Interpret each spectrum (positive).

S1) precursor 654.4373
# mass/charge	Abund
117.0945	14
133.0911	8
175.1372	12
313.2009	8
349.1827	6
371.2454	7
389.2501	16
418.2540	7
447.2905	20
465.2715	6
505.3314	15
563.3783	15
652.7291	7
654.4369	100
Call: Neutral losses: C3H9NO2 to 563.3783. No confident formula. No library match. Elutes at 568 s.

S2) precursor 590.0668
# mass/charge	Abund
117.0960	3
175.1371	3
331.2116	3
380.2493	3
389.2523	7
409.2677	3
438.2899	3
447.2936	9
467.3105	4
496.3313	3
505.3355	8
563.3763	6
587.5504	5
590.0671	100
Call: Reads as inorganic or metal-containing ion. A better scan would help confirm this. Confidence 0.78. Elutes at 605 s.

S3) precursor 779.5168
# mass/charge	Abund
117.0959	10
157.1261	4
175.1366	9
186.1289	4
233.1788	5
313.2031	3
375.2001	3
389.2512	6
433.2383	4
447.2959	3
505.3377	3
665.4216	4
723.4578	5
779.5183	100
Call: Neutral losses: C4H8 to 723.4578. No confident formula. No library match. Elutes at 537 s.

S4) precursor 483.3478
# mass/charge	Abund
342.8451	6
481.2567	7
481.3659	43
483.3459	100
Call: Ion formula probably C29H48NaO4+. Another ion of the same compound would help confirm this. Elutes at 514 s.

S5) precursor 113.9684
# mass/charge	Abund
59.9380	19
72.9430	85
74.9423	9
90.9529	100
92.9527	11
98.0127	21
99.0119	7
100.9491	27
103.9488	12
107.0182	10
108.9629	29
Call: Reads as inorganic or metal-containing ion. Confidence 0.80. Elutes at 745 s.

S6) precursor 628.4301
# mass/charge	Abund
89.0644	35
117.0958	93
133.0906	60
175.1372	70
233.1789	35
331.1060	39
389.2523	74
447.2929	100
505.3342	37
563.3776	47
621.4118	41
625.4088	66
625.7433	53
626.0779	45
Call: Reads as siloxane background ion. A better scan would help confirm this. Confidence 0.93. Elutes at 538 s.

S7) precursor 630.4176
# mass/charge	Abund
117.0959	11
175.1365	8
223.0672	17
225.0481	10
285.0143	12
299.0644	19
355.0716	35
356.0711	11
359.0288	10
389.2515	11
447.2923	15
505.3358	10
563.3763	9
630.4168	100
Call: Reads as siloxane background ion. A better scan would help confirm this. Confidence 0.93. Elutes at 541 s.

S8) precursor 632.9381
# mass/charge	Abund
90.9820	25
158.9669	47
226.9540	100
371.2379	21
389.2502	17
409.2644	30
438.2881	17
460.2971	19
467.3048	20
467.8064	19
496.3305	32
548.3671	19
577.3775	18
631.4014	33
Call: Reads as inorganic or metal-containing ion. A better scan would help confirm this. Confidence 0.77. Elutes at 714 s.

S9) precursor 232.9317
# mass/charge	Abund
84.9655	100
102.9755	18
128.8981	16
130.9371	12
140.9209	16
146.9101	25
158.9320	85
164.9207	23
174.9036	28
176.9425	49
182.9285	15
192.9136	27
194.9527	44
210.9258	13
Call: Reads as inorganic or metal-containing ion. Confidence 0.80. Elutes at 748 s.

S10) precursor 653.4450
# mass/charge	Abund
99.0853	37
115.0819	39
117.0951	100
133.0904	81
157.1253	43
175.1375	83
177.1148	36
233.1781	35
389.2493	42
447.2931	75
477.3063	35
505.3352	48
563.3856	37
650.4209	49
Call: No confident formula. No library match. Elutes at 523 s.

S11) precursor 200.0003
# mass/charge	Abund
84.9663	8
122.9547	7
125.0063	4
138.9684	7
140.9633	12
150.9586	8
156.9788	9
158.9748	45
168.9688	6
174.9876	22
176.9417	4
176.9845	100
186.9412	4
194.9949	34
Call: Reads as inorganic or metal-containing ion. Confidence 0.80. Elutes at 751 s.

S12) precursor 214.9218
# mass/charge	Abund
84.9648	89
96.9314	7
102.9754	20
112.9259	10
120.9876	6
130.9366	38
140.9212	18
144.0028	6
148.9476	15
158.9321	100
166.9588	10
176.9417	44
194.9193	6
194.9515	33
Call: Reads as inorganic or metal-containing ion. Confidence 0.80. Elutes at 750 s.

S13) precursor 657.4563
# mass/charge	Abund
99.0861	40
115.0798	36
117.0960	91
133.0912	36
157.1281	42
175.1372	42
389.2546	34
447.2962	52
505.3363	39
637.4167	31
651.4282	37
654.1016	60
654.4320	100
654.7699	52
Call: Ion formula probably C34H66NaO10+. The call may need more than this one scan. Some main peaks are unassigned, so the spectrum may be mixed. Elutes at 572 s.

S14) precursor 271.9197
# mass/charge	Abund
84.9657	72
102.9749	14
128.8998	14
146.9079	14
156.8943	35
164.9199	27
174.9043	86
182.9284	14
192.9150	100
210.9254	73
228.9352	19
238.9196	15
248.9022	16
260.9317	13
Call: Reads as inorganic or metal-containing ion. Confidence 0.80. Elutes at 751 s.

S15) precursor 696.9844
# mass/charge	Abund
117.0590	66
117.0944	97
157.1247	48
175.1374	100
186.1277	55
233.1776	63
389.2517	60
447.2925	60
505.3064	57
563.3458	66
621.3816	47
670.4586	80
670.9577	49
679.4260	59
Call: No confident formula. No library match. Elutes at 518 s.

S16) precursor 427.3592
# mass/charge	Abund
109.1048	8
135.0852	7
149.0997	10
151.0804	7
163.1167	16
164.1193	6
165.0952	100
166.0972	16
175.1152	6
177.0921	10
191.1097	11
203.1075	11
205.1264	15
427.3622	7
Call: Ion formula probably C29H47O2+. A better scan would help confirm this. Some main peaks are unassigned, so the spectrum may be mixed. Elutes at 498 s.

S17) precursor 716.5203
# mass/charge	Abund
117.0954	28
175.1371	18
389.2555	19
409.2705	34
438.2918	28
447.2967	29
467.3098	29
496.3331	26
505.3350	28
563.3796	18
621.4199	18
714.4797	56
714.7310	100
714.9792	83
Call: Ion formula probably C35H74NO13+. The call may need more than this one scan. Some main peaks are unassigned, so the spectrum may be mixed. Elutes at 709 s.

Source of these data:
Species: Mus musculus
Acquired on: impact
Material: feces
Treatment: uninfected control
Health: healthy
Time: day 35 post-infection
Method: LC-MS C18 positive ESI, maXis Impact
Extract: 50% methanol
Infection phase: post
Latitude and longitude as deposited: 32.84 N, 117.26 W
Keywords: Chagas, fecal, Trypanosoma cruzi
MassIVE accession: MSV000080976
